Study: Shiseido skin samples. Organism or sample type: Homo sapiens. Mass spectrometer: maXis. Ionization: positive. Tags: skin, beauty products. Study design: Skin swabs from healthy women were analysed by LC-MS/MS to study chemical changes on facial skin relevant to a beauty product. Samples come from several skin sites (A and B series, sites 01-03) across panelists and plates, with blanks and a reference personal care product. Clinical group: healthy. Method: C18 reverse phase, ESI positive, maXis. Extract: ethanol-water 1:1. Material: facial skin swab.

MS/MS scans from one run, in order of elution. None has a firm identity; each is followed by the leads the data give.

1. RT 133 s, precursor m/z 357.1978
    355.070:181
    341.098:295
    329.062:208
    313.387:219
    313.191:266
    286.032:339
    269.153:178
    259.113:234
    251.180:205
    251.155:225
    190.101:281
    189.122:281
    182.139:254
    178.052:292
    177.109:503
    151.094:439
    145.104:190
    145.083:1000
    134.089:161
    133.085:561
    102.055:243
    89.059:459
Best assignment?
Small ions: 102.055 C4H8NO2+, 89.059 C4H9O2+.

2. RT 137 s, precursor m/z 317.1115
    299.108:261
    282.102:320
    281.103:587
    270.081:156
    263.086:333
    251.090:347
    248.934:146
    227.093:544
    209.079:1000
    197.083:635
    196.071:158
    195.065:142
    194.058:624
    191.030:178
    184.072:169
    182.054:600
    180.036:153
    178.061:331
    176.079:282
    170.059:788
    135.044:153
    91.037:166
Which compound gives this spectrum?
Small ions: 91.037 C3H7O3+.

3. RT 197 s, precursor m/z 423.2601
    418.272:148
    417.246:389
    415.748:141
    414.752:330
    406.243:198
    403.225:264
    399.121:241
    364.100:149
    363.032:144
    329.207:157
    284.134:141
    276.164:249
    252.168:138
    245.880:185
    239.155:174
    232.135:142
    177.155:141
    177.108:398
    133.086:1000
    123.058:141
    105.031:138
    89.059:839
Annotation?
Best ion formula, uncertain: C20H39O9+. Some main peaks are unassigned, so the spectrum may be mixed.

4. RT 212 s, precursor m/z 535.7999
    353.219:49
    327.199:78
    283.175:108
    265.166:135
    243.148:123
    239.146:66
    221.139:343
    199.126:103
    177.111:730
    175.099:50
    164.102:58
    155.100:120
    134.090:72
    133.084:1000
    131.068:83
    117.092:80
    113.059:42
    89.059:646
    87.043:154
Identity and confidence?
Small ions: 89.059 C4H9O2+, 87.043 C4H7O2+.

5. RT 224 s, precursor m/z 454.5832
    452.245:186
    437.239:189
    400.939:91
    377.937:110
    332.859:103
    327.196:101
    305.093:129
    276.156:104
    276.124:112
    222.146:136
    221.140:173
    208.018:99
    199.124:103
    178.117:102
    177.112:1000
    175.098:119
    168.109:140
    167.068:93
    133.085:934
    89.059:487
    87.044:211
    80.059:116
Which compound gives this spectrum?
Small ions: 89.059 C4H9O2+, 87.044 C4H7O2+.

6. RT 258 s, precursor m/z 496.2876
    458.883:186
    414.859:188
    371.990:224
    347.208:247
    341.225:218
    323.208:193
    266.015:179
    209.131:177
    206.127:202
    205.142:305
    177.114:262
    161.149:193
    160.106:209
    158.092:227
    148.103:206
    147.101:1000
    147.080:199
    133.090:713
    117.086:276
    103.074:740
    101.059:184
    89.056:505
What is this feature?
No confident match or formula.

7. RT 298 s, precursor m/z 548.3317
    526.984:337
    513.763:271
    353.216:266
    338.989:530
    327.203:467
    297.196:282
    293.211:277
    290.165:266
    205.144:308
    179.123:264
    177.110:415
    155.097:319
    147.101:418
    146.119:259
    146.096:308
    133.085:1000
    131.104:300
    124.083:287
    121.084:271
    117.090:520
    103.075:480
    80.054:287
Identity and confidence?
Small ions: 121.084 C5H13O3+.

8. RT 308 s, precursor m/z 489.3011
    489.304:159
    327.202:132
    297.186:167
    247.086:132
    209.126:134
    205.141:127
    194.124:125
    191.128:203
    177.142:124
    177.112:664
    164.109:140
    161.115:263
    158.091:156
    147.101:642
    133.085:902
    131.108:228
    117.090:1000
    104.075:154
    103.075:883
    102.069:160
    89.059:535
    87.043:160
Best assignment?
Small ions: 89.059 C4H9O2+, 87.043 C4H7O2+.
